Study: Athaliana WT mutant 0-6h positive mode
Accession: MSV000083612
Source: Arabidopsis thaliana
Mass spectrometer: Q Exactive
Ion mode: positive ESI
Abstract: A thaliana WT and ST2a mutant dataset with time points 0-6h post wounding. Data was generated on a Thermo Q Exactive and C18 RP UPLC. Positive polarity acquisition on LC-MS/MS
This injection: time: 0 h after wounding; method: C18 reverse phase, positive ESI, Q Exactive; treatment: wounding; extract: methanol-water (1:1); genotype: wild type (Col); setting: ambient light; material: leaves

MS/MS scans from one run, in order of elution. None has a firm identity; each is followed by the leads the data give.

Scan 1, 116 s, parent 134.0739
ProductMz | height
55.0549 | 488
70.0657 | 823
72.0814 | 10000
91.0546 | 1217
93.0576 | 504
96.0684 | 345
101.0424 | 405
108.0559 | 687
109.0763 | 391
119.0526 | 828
Low-mass fragments fit 91.0546 C7H7+, 72.0814 C4H10N+, 70.0657 C4H8N+. Ranked ion formulas (unconfirmed): C4H12N3S+, score 0.10. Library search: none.

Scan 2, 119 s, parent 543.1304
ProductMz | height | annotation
136.0616 | 383 | 
201.0160 | 312 | 
216.1566 | 1026 | 
381.0788 | 9224 | C15H18NaO10+
543.1316 | 10000 | precursor
Ion formula probably C21H28NaO15+. Estimated probability 0.70.

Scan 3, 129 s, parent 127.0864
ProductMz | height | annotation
53.0392 | 3408 | C4H5+
55.0184 | 1085 | C3H3O+
56.0501 | 1438 | C3H6N+
68.0500 | 1110 | C4H6N+
69.0340 | 2917 | C4H5O+
71.0497 | 1550 | C4H7O+
79.0547 | 921 | 
81.0340 | 7412 | C5H5O+
81.0453 | 1403 | C4H5N2+
81.0704 | 2321 | 
82.0656 | 1425 | C5H8N+
84.0448 | 1933 | C4H6NO+
85.0289 | 956 | 
85.0513 | 871 | 
85.0765 | 10000 | C4H9N2+
95.0131 | 814 | 
99.0443 | 1053 | 
99.0556 | 891 | C4H7N2O+
99.0668 | 778 | 
99.0919 | 1049 | C5H11N2+
109.0286 | 8111 | 
127.0865 | 2387 | precursor
C6H11N2O+; most likely C6H10N2O as [M+H]+. No structure assigned. Estimated probability 0.79.

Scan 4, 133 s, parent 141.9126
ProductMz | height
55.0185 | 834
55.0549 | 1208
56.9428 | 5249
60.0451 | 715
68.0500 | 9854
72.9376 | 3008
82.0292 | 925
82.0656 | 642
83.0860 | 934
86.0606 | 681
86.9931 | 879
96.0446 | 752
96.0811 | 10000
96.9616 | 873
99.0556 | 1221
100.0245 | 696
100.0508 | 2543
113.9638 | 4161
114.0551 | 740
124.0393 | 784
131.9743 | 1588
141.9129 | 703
Reads as inorganic or metal-containing ion. Estimated probability 0.80.

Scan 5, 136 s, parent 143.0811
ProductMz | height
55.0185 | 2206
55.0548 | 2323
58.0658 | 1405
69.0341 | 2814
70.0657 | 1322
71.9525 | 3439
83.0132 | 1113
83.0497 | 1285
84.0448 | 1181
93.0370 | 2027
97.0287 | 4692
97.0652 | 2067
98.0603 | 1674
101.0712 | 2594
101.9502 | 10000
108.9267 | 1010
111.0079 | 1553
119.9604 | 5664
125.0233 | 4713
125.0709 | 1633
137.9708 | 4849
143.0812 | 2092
C6H11N2O2+; most likely C6H10N2O2 as [M+H]+. No structure assigned.

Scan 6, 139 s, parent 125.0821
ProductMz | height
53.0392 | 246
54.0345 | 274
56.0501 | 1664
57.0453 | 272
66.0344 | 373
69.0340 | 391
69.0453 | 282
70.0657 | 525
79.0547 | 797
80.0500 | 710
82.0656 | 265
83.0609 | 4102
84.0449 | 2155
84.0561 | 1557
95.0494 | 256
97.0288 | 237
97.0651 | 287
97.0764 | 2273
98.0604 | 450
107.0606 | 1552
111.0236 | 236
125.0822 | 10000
The ion is C5H9N4+.

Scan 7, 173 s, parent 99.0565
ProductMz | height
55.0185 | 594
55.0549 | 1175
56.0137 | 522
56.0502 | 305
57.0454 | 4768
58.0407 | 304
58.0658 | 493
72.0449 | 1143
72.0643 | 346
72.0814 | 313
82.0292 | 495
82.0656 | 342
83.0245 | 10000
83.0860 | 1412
Neutral losses: HCN to 72.0449, C2H2O to 57.0454. Low-mass fragments fit 83.0245 C3H3N2O+, 72.0449 C3H6NO+, 57.0454 C2H5N2+, 56.0137 C2H2NO+, 55.0549 C4H7+, 55.0185 C3H3O+. No formula scored well. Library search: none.

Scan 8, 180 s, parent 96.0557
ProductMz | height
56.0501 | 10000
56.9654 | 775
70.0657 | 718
Ranked ion formulas (unconfirmed): C4H6N3+, score 0.16. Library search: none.

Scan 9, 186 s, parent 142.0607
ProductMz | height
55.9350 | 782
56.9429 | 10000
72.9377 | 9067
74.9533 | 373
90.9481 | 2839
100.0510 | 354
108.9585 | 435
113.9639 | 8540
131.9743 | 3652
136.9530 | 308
Reads as inorganic or metal-containing ion. Estimated probability 0.80.

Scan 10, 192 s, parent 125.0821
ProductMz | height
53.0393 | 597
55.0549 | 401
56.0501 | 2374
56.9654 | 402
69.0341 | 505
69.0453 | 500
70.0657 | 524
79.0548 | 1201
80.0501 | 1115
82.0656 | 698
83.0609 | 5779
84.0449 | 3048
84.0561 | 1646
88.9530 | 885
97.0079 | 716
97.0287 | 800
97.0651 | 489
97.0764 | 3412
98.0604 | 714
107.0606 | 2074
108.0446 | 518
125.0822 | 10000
C5H9N4+; most likely C5H8N4 as [M+H]+. No structure assigned.

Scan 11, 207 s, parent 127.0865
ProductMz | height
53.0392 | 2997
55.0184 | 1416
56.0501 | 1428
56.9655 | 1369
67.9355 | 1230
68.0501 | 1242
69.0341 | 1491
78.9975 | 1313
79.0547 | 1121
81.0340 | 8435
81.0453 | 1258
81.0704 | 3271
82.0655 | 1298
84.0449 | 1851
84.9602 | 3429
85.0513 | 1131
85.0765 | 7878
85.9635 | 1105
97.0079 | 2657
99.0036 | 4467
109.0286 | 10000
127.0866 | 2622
C6H11N2O+; most likely C6H10N2O as [M+H]+. No structure assigned.

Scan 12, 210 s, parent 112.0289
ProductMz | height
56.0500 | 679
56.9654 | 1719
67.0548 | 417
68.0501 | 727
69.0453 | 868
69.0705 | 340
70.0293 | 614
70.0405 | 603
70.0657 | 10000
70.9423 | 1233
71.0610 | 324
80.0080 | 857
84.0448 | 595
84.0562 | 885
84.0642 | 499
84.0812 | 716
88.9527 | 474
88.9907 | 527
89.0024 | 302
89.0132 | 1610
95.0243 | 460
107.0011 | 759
Low-mass fragments fit 70.0293 C3H4NO+. No formula scored well. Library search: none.

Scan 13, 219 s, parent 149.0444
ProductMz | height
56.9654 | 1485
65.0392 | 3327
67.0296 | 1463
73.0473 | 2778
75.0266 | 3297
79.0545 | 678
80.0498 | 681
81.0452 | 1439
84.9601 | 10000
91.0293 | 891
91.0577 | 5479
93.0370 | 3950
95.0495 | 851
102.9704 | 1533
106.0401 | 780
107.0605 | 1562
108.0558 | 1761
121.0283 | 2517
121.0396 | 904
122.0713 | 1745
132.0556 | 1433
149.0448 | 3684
Low-mass fragments fit 106.0401 C5H4N3+, 95.0495 C6H7O+, 91.0293 C5H3N2+, 81.0452 C4H5N2+, 80.0498 C5H6N+, 79.0545 C6H7+, 67.0296 C3H3N2+, 65.0392 C5H5+. No formula scored well. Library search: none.

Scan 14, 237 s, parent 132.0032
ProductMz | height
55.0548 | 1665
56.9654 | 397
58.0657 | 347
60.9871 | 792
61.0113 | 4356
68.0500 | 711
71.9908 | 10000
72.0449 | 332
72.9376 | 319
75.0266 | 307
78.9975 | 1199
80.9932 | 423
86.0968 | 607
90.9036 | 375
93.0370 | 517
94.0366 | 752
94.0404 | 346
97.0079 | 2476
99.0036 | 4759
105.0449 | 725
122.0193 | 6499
No formula scored well. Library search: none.

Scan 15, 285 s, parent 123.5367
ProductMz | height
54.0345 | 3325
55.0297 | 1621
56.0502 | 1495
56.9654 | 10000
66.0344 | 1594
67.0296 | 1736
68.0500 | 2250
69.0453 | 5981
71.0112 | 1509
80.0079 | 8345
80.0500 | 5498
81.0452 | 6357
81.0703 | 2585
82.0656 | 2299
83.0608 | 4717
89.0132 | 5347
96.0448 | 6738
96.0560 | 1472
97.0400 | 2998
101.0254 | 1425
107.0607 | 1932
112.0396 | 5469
No formula scored well. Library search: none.
